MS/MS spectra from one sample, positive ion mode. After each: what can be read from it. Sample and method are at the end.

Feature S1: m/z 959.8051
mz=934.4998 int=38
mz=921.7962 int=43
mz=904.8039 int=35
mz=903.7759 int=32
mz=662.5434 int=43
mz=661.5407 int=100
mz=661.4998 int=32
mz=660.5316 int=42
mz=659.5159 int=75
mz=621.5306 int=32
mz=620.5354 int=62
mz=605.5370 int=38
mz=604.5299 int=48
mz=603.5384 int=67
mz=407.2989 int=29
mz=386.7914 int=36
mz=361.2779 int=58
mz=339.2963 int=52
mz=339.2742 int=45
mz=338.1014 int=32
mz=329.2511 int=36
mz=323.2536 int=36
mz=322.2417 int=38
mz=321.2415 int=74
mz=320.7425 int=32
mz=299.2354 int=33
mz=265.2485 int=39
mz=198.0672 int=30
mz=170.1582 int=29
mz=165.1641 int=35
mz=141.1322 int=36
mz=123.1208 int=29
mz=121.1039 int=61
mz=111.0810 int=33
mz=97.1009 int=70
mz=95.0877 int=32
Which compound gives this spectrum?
Best ion formula, uncertain: C61H108NaO6+. Retention 8.6 min.

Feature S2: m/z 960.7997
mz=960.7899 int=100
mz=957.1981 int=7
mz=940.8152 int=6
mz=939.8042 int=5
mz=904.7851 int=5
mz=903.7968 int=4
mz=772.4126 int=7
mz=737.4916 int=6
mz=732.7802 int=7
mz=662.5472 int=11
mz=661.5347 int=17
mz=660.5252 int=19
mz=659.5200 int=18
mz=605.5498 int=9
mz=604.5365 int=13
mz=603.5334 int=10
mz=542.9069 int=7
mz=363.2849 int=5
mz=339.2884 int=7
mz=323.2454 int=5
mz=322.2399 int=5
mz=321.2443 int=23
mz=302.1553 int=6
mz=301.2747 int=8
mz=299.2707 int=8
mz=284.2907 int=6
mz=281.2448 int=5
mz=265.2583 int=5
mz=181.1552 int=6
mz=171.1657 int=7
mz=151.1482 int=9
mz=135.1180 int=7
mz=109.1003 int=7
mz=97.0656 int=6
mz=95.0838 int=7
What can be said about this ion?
Best ion formula, uncertain: C62H106NO6+. Retention 8.6 min.

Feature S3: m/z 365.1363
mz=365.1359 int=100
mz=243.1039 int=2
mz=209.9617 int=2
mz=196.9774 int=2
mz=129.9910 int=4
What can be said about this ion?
Best ion formula, uncertain: C20H22NaO5+. A better scan would help confirm this. Retention 8.6 min.

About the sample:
Species: Homo sapiens
MS platform: maXis
Material: skin swab
Title: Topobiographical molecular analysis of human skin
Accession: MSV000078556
